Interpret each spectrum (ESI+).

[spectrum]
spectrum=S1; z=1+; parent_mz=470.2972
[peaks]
84.0812 / 3,
86.0966 / 54 "C5H12N+",
110.0716 / 3,
112.0873 / 3,
118.0863 / 4 "C5H12NO2+",
120.0811 / 5 "C8H10N+",
127.0870 / 19 "C6H11N2O+",
141.1023 / 61 "C7H13N2O+",
155.0817 / 27 "C7H11N2O2+",
157.1334 / 12 "C8H17N2O+",
169.0974 / 95 "C8H13N2O2+",
169.1338 / 4 "C9H17N2O+",
183.1494 / 34 "C10H19N2O+",
185.1299 / 8,
189.1230 / 13 "C8H17N2O3+",
199.1818 / 3,
211.1441 / 23 "C11H19N2O2+",
240.1351 / 3,
240.1719 / 6 "C12H22N3O2+",
253.1680 / 6,
264.1717 / 5 "C14H22N3O2+",
268.1662 / 20 "C13H22N3O3+",
282.1818 / 27 "C14H24N3O3+",
286.1765 / 100 "C13H24N3O4+",
293.0415 / 11,
311.0522 / 65,
325.2225 / 5 "C16H29N4O3+",
336.2300 / 3,
353.2202 / 17,
353.2567 / 7,
381.2495 / 4,
399.2618 / 7 "C19H35N4O5+ (loss of C3H5NO)",
442.3167 / 7,
452.0783 / 4,
452.2920 / 5,
470.3018 / 39 "C22H40N5O6+ precursor"
-> C22H40N5O6+; most likely C22H39N5O6 as [M+H]+. No structure assigned. tR 250 s.

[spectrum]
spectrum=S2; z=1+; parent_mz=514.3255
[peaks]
86.0966 / 50 "C5H12N+",
98.0603 / 10 "C5H8NO+",
110.0718 / 12 "C5H8N3+",
110.9560 / 5,
120.0812 / 13 "C8H10N+",
127.0871 / 4 "C6H11N2O+",
155.0818 / 5 "C7H11N2O2+",
156.0776 / 5 "C6H10N3O2+",
169.1337 / 50 "C9H17N2O+",
171.1127 / 6 "C8H15N2O2+",
171.1498 / 11 "C9H19N2O+",
183.1495 / 84 "C10H19N2O+",
185.1648 / 6 "C10H21N2O+",
187.1090 / 4 "C8H15N2O3+",
191.1039 / 6 "C7H15N2O4+",
197.1283 / 52 "C10H17N2O2+",
199.1447 / 14 "C10H19N2O2+",
203.1040 / 7,
205.1190 / 11 "C8H17N2O4+",
211.1444 / 100 "C11H19N2O2+",
213.1601 / 6 "C11H21N2O2+",
219.1139 / 5 "C12H15N2O2+",
236.1401 / 5 "C12H18N3O2+",
282.1816 / 5 "C14H24N3O3+",
296.1972 / 26 "C15H26N3O3+",
310.2127 / 42 "C16H28N3O3+",
381.2870 / 12 "C20H37N4O3+",
397.1961 / 4,
401.2416 / 23,
409.2821 / 30 "C21H37N4O4+",
514.3259 / 68 "C24H44N5O7+ precursor"
-> Tentative composition C24H44N5O7+. This scan alone may not settle the call. tR 245 s.

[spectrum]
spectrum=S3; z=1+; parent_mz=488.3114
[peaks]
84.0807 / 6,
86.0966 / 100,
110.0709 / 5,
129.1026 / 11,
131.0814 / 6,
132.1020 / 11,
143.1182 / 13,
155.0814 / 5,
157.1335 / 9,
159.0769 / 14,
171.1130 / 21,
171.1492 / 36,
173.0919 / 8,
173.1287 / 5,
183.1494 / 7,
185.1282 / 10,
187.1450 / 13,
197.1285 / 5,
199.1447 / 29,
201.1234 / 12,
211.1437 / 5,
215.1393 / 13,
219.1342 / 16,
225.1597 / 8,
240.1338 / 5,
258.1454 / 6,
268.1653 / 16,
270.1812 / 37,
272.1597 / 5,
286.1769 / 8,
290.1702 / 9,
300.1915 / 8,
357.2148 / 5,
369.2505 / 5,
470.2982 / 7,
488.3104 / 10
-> By mass alone: 173.1287 C8H17N2O2+, 173.0919 C7H13N2O3+, 171.1492 C9H19N2O+, 171.1130 C8H15N2O2+, 159.0769 C6H11N2O3+, 157.1335 C8H17N2O+, 143.1182 C7H15N2O+, 132.1020 C6H14NO2+, 131.0814 C5H11N2O2+, 129.1026 C6H13N2O+, 86.0966 C5H12N+, 84.0807 C5H10N+. Commonly read as 86.0966 (leucine or isoleucine immonium), though other structures fit. Formula candidates: C27H42N3O5+, score 0.30. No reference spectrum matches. tR 245 s.

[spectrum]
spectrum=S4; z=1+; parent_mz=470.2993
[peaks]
84.0811 / 6 "C5H10N+",
86.0966 / 78 "C5H12N+",
120.0807 / 3,
129.1023 / 4 "C6H13N2O+",
141.1024 / 78 "C7H13N2O+",
155.0819 / 3,
157.1335 / 12 "C8H17N2O+",
169.0974 / 100 "C8H13N2O2+",
169.1340 / 10 "C9H17N2O+",
171.1128 / 3,
183.1495 / 49 "C10H19N2O+",
185.1289 / 14 "C9H17N2O2+",
189.1236 / 10 "C8H17N2O3+",
197.1286 / 8 "C10H17N2O2+",
203.1400 / 3,
211.1440 / 39 "C11H19N2O2+",
240.1350 / 7 "C11H18N3O3+",
260.1607 / 3,
264.1703 / 6 "C14H22N3O2+",
268.1667 / 15 "C13H22N3O3+",
282.1815 / 39 "C14H24N3O3+",
286.1770 / 19 "C13H24N3O4+",
311.0784 / 3,
311.2086 / 4 "C15H27N4O3+",
324.2274 / 3,
325.2241 / 7 "C16H29N4O3+",
339.2038 / 11 "C16H27N4O4+",
353.2186 / 26 "C17H29N4O4+",
353.2573 / 3,
357.2137 / 8 "C16H29N4O5+",
367.2682 / 4,
371.2315 / 4,
395.2654 / 6 "C20H35N4O4+ (loss of C2H5NO2)",
399.2619 / 11,
442.3112 / 3,
470.2988 / 67 "C22H40N5O6+ precursor"
-> C22H40N5O6+; most likely C22H39N5O6 as [M+H]+. No structure assigned. tR 247 s.

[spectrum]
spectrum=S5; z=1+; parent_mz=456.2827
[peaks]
84.0807 / 8 "C5H10N+",
86.0967 / 41 "C5H12N+",
98.0601 / 6 "C5H8NO+",
110.0718 / 5 "C5H8N3+",
127.0867 / 11 "C6H11N2O+",
129.1019 / 9 "C6H13N2O+",
132.1021 / 13 "C6H14NO2+",
141.1020 / 21 "C7H13N2O+",
143.1183 / 10 "C7H15N2O+",
155.0816 / 54 "C7H11N2O2+",
157.1339 / 5 "C8H17N2O+",
169.0972 / 47 "C8H13N2O2+",
169.1340 / 26 "C9H17N2O+",
171.1129 / 5 "C8H15N2O2+",
173.0925 / 13 "C7H13N2O3+",
175.1069 / 5,
183.1495 / 30 "C10H19N2O+",
185.1283 / 6 "C9H17N2O2+",
187.1077 / 8 "C8H15N2O3+",
197.1284 / 16 "C10H17N2O2+",
203.1399 / 6 "C9H19N2O3+",
211.1444 / 30 "C11H19N2O2+",
226.1187 / 31 "C10H16N3O3+",
244.1298 / 7 "C10H18N3O4+",
254.1511 / 11 "C12H20N3O3+",
268.1663 / 24 "C13H22N3O3+",
282.1823 / 25 "C14H24N3O3+",
286.1761 / 6 "C13H24N3O4+",
297.1924 / 7 "C14H25N4O3+",
311.0795 / 6,
325.1866 / 9 "C15H25N4O4+",
343.1991 / 28 "C15H27N4O5+",
353.2550 / 9 "C18H33N4O3+",
357.2138 / 45 "C16H29N4O5+ (loss of C5H9NO)",
381.2499 / 13 "C19H33N4O4+ (loss of C2H5NO2)",
456.2834 / 100 "C21H38N5O6+ precursor"
-> C21H38N5O6+; most likely C21H37N5O6 as [M+H]+. No structure assigned. tR 234 s.

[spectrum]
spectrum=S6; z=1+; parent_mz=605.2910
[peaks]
86.0968 / 13 "C5H12N+",
120.0809 / 31 "C8H10N+",
129.1021 / 6 "C6H13N2O+",
130.0654 / 30 "C9H8N+",
130.0860 / 5 "C6H12NO2+",
132.0807 / 7 "C9H10N+",
157.0970 / 5 "C7H13N2O2+",
159.0917 / 49 "C10H11N2+",
169.1338 / 72 "C9H17N2O+",
170.0605 / 44 "C11H8NO+",
171.1129 / 16 "C8H15N2O2+",
175.1071 / 5 "C7H15N2O3+",
181.0974 / 15 "C9H13N2O2+",
185.0922 / 14 "C8H13N2O3+",
197.1285 / 20 "C10H17N2O2+",
199.1074 / 13 "C9H15N2O3+",
203.1026 / 28 "C8H15N2O4+",
221.1129 / 13 "C8H17N2O5+",
237.1229 / 7 "C12H17N2O3+",
239.1188 / 21 "C15H15N2O+",
254.1499 / 9 "C12H20N3O3+",
256.1457 / 18 "C15H18N3O+",
267.1121 / 5,
272.1246 / 6 "C11H18N3O5+",
282.1453 / 10 "C13H20N3O4+",
284.1393 / 13 "C16H18N3O2+",
286.1391 / 10,
287.1493 / 6 "C14H23O6+",
292.1285 / 5,
322.1555 / 6 "C19H20N3O2+",
350.1494 / 5,
369.1776 / 18 "C16H25N4O6+",
383.1907 / 5,
385.1871 / 18,
419.2144 / 17 "C17H31N4O8+",
605.2910 / 100 "C28H41N6O9+ precursor"
-> C28H41N6O9+; most likely C28H40N6O9 as [M+H]+. No structure assigned. tR 251 s.
Chance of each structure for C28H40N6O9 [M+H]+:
  CC(O)C(NC(=O)C(NC(=O)C(NC(=O)C1CCCN1C(=O)C(N)Cc1c[nH]c2ccccc12)C(C)O)C(C)O)C(=O)O (in silico) 21%
  something else 79%

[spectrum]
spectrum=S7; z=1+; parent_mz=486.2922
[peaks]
86.0966 / 7 "C5H12N+",
127.0867 / 83 "C6H11N2O+",
128.1070 / 1,
132.1020 / 5 "C6H14NO2+",
155.0816 / 100 "C7H11N2O2+",
169.1337 / 12 "C9H17N2O+",
173.1285 / 3,
183.1131 / 2,
185.1290 / 1,
185.1649 / 3,
187.1443 / 6 "C9H19N2O2+",
197.1286 / 4,
201.1234 / 7 "C9H17N2O3+",
208.1446 / 2,
213.1598 / 2,
215.1392 / 3,
226.1552 / 16 "C11H20N3O2+",
233.1498 / 27 "C10H21N2O4+",
236.1397 / 7 "C12H18N3O2+",
238.1189 / 1,
254.1502 / 30 "C12H20N3O3+",
256.1293 / 2,
280.1661 / 2,
286.1764 / 1,
298.1764 / 2,
309.1915 / 1,
310.1765 / 2,
311.1727 / 1,
314.2090 / 2,
327.2031 / 8 "C15H27N4O4+",
337.1873 / 9 "C16H25N4O4+",
355.1980 / 21 "C16H27N4O5+",
373.2092 / 1,
450.2713 / 3,
468.2825 / 7 "C22H38N5O6+ (loss of H2O)",
486.2923 / 13 "C22H40N5O7+ precursor"
-> C22H40N5O7+; most likely C22H39N5O7 as [M+H]+. No structure assigned. tR 248 s.

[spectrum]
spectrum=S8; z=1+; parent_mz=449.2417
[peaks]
86.0966 / 81 "C5H12N+",
98.0604 / 9 "C5H8NO+",
101.9887 / 5,
104.8821 / 5,
110.0720 / 9 "C5H8N3+",
120.0812 / 42 "C8H10N+",
127.0869 / 13 "C6H11N2O+",
129.1028 / 12 "C6H13N2O+",
136.0758 / 58 "C8H10NO+",
155.0822 / 18 "C7H11N2O2+",
157.0982 / 9 "C7H13N2O2+",
159.0922 / 9 "C10H11N2+",
169.1337 / 43 "C9H17N2O+",
183.1492 / 53 "C10H19N2O+",
189.1237 / 11 "C8H17N2O3+",
197.1283 / 40 "C10H17N2O2+",
211.1439 / 26 "C11H19N2O2+",
217.1338 / 34 "C13H17N2O+",
233.1297 / 40 "C13H17N2O2+",
245.1287 / 36 "C14H17N2O2+",
261.1243 / 35 "C14H17N2O3+",
279.1349 / 34 "C14H19N2O4+",
284.1612 / 7 "C13H22N3O4+",
286.1762 / 43 "C13H24N3O4+",
302.1717 / 27 "C13H24N3O5+",
336.1551 / 23 "C16H22N3O5+",
344.1982 / 15 "C19H26N3O3+",
374.2096 / 10,
386.3857 / 5,
449.2407 / 100 "C22H33N4O6+ precursor"
-> [M+H]+ of C22H32N4O6; a weak lead is CC(C)CC(NC(=O)C1CCCN1C(=O)C(N)Cc1ccc(O)cc1)C(=O)NCC(=O)O or something close to it. Likely class: Polypeptides. tR 238 s.
Chance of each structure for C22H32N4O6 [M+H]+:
  CC(C)CC(NC(=O)C1CCCN1C(=O)C(N)Cc1ccc(O)cc1)C(=O)NCC(=O)O 19%
  something else 81%

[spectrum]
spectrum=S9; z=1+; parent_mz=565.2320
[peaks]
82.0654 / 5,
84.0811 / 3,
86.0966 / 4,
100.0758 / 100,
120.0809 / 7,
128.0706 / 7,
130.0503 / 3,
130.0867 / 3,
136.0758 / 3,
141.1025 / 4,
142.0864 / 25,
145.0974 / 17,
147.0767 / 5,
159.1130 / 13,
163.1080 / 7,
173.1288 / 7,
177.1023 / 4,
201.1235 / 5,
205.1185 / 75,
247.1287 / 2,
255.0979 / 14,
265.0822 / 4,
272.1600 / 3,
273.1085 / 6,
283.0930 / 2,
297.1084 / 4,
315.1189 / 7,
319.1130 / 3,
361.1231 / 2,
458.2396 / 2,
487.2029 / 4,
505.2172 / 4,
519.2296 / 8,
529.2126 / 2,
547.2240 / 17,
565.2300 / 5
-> By mass alone: 173.1288 C8H17N2O2+, 163.1080 C6H15N2O3+, 159.1130 C7H15N2O2+, 147.0767 C5H11N2O3+, 145.0974 C6H13N2O2+, 142.0864 C7H12NO2+, 128.0706 C6H10NO2+, 120.0809 C8H10N+, 100.0758 C5H10NO+. Formula candidates: C34H33N2O6+, score 0.24. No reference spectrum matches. tR 248 s.

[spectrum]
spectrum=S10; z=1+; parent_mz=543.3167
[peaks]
83.0606 / 14 "C4H7N2+",
84.0810 / 12 "C5H10N+",
86.0967 / 33 "C5H12N+",
113.1070 / 18 "C6H13N2+",
129.1019 / 7 "C6H13N2O+",
141.1024 / 73 "C7H13N2O+",
159.1131 / 96 "C7H15N2O2+",
169.0974 / 100 "C8H13N2O2+",
169.1330 / 7 "C9H17N2O+",
173.1289 / 18 "C8H17N2O2+",
175.1077 / 8 "C7H15N2O3+",
180.1132 / 37 "C9H14N3O+",
181.0972 / 25 "C9H13N2O2+",
183.1498 / 18 "C10H19N2O+",
187.1079 / 31 "C8H15N2O3+",
200.1400 / 7 "C9H18N3O2+",
201.1233 / 11 "C9H17N2O3+",
208.1083 / 77 "C10H14N3O2+",
209.0924 / 32 "C10H13N2O3+",
211.1446 / 13 "C11H19N2O2+",
229.1544 / 7 "C11H21N2O3+",
268.1652 / 24 "C13H22N3O3+",
278.1135 / 9 "C13H16N3O4+",
293.9876 / 13,
295.1397 / 10,
316.1886 / 11,
343.1978 / 72 "C15H27N4O5+",
349.1877 / 15,
355.9721 / 24,
367.1982 / 37 "C17H27N4O5+",
377.1844 / 15 "C20H27NO6+•",
394.2112 / 10,
395.1923 / 18 "C18H27N4O6+",
468.2821 / 9 "C22H38N5O6+ (loss of C2H5NO2)",
525.3034 / 76 "C24H41N6O7+ (loss of H2O)",
543.3178 / 25 "C24H43N6O8+ precursor"
-> C24H43N6O8+; most likely C24H42N6O8 as [M+H]+. No structure assigned. tR 243 s.

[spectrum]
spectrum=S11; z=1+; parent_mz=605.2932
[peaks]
86.0965 / 6 "C5H12N+",
120.0659 / 8 "C4H10NO3+",
120.0808 / 24 "C8H10N+",
130.0653 / 40 "C9H8N+",
130.0864 / 8 "C6H12NO2+",
132.0808 / 7 "C9H10N+",
157.0972 / 6 "C7H13N2O2+",
159.0919 / 53 "C10H11N2+",
169.1337 / 62 "C9H17N2O+",
170.0603 / 47 "C11H8NO+",
171.1129 / 19 "C8H15N2O2+",
175.1082 / 8 "C7H15N2O3+",
181.0973 / 14 "C9H13N2O2+",
185.0926 / 19 "C8H13N2O3+",
197.1285 / 14 "C10H17N2O2+",
199.1086 / 12 "C9H15N2O3+",
203.1028 / 31 "C8H15N2O4+",
221.1138 / 11 "C8H17N2O5+",
237.1231 / 6 "C12H17N2O3+",
239.1186 / 28 "C15H15N2O+",
243.0981 / 6 "C10H15N2O5+",
254.1497 / 8 "C12H20N3O3+",
256.1456 / 15 "C15H18N3O+",
272.1242 / 6 "C11H18N3O5+",
282.1456 / 11 "C13H20N3O4+",
284.1398 / 11 "C16H18N3O2+",
286.1396 / 16 "C12H20N3O5+",
287.1497 / 7,
296.1384 / 6,
322.1557 / 9 "C19H20N3O2+",
350.1489 / 8,
369.1778 / 17 "C16H25N4O6+",
385.1873 / 21,
419.2144 / 16 "C17H31N4O8+",
516.2447 / 6 "C25H34N5O7+ (loss of C3H7NO2)",
605.2913 / 100 "C28H41N6O9+ precursor"
-> C28H41N6O9+; most likely C28H40N6O9 as [M+H]+. No structure assigned. Likely class: Polypeptides. tR 251 s.
Chance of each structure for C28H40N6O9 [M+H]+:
  CC(O)C(NC(=O)C(NC(=O)C(NC(=O)C1CCCN1C(=O)C(N)Cc1c[nH]c2ccccc12)C(C)O)C(C)O)C(=O)O (in silico) 21%
  something else 79%

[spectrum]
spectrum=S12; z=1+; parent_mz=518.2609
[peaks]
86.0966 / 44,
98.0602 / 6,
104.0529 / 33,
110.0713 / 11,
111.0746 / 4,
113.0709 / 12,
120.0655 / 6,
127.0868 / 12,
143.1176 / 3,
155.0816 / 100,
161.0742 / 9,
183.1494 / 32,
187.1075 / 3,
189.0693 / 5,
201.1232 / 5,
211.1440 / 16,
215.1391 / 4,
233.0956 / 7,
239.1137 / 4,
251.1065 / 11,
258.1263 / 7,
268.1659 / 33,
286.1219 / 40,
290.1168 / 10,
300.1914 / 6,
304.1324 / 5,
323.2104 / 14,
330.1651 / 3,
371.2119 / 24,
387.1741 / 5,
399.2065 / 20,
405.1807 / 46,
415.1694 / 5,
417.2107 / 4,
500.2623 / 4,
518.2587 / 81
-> By mass alone: 155.0816 C7H11N2O2+, 127.0868 C6H11N2O+, 120.0655 C4H10NO3+, 113.0709 C5H9N2O+, 110.0713 C5H8N3+, 98.0602 C5H8NO+, 86.0966 C5H12N+. Commonly read as 86.0966 (leucine or isoleucine immonium), though other structures fit. No formula scored well. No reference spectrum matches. tR 243 s.

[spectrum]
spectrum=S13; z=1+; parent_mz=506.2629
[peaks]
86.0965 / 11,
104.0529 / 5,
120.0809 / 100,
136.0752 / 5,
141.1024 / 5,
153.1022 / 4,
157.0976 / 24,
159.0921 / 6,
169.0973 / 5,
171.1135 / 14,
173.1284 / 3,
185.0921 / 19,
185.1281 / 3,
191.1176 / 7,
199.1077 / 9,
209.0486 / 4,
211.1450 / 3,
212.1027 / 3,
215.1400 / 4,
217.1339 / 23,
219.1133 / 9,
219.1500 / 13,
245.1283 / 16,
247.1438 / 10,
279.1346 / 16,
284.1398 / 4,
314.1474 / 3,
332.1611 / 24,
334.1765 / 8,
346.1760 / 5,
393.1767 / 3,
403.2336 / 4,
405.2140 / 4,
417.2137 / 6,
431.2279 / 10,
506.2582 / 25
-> By mass alone: 171.1135 C8H15N2O2+, 159.0921 C10H11N2+, 157.0976 C7H13N2O2+, 120.0809 C8H10N+, 86.0965 C5H12N+. Commonly read as 120.0809 (phenylalanine immonium), though other structures fit. No formula scored well. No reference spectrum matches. tR 238 s.

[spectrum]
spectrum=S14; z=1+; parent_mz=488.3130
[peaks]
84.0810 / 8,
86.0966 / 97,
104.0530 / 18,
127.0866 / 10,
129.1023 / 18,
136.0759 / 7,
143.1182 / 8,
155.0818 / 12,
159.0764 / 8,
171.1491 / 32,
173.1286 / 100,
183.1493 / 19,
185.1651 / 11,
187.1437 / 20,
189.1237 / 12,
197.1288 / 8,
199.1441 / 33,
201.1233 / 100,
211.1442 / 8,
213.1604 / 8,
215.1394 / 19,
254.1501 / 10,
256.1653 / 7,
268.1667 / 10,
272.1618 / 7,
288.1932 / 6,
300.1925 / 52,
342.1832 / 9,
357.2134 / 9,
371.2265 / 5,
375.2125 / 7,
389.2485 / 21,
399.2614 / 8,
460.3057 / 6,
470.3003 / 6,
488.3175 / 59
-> Formula candidates: C27H42N3O5+, score 0.81. Top candidate: [M+H]+ of C27H41N3O5. Under C27H42N3O5+: fragment formulas: 470.3003 C27H40N3O4+, 300.1925 C14H26N3O4+, 272.1618 C12H22N3O4+, 268.1667 C13H22N3O3+, 256.1653 C12H22N3O3+, 254.1501 C12H20N3O3+, 215.1394 C10H19N2O3+, 213.1604 C11H21N2O2+, 211.1442 C11H19N2O2+, 201.1233 C9H17N2O3+, 199.1441 C10H19N2O2+, 197.1288 C10H17N2O2+, 189.1237 C8H17N2O3+, 187.1437 C9H19N2O2+, 185.1651 C10H21N2O+, 183.1493 C10H19N2O+, 173.1286 C8H17N2O2+, 171.1491 C9H19N2O+, 159.0764 C6H11N2O3+, 155.0818 C7H11N2O2+, 143.1182 C7H15N2O+, 136.0759 C8H10NO+, 129.1023 C6H13N2O+, 127.0866 C6H11N2O+, 86.0966 C5H12N+, 84.0810 C5H10N+. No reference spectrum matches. tR 237 s.

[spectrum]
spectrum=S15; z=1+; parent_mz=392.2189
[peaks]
84.0446 / 2,
86.0966 / 23 "C5H12N+",
98.0601 / 3,
110.0716 / 3,
116.0708 / 8 "C5H10NO2+",
120.0809 / 2,
126.0548 / 2,
136.0760 / 15 "C8H10NO+",
149.0237 / 5 "C8H5O3+",
150.0262 / 2,
165.0556 / 2,
178.0860 / 1,
182.0816 / 4,
183.1494 / 19 "C10H19N2O+",
187.1082 / 5 "C8H15N2O3+",
211.1443 / 16 "C11H19N2O2+",
249.1593 / 7 "C14H21N2O2+",
277.1509 / 1,
279.1342 / 100 "C14H19N2O4+",
392.2180 / 22 "C20H30N3O5+ precursor"
-> [M+H]+ of C20H29N3O5; a weak lead is Ile-Pro-Tyr, CCC(C)C(N)C(=O)N1CCCC1C(=O)NC(Cc1ccc(O)cc1)C(=O)O or something close to it. tR 230 s.
Chance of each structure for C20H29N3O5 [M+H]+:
  Ile-Pro-Tyr, CCC(C)C(N)C(=O)N1CCCC1C(=O)NC(Cc1ccc(O)cc1)C(=O)O 19%
  Leu-Pro-Tyr, CC(C)CC(N)C(=O)N1CCCC1C(=O)NC(Cc1ccc(O)cc1)C(=O)O 18%
  something else 63%

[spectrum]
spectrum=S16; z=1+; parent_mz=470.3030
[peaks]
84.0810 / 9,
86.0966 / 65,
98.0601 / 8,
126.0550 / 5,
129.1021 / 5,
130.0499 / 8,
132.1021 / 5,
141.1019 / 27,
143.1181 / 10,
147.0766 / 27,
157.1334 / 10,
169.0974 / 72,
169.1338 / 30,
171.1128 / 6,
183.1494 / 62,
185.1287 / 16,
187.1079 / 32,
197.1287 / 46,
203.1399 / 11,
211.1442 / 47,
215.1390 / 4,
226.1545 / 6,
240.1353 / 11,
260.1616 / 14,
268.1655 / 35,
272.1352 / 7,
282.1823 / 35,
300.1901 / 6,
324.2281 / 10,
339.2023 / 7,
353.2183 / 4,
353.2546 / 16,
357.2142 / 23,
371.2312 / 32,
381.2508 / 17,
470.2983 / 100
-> By mass alone: 169.1338 C9H17N2O+, 169.0974 C8H13N2O2+, 147.0766 C5H11N2O3+, 143.1181 C7H15N2O+, 132.1021 C6H14NO2+, 130.0499 C5H8NO3+, 126.0550 C6H8NO2+, 98.0601 C5H8NO+, 86.0966 C5H12N+, 84.0810 C5H10N+. Commonly read as 86.0966 (leucine or isoleucine immonium), though other structures fit. No formula scored well. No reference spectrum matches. tR 236 s.

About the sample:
Organism or sample type: Escherichia coli
Acquired on: Q Exactive
Study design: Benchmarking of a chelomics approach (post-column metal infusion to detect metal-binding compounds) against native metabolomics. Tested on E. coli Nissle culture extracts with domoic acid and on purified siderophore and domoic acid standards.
Preparation in this study: Culture extracts and standards analysed by LC-MS on a Q Exactive, native mode or chelomics mode with post-column metal (Fe, Cu, Zn) addition.
Sample metadata: material: culture extract; method: chelomics with zinc; strain: Nissle; treatment: domoic acid
Data set: 01212021 Chelomics-versus-native-metabolomics benchmarking data
Repository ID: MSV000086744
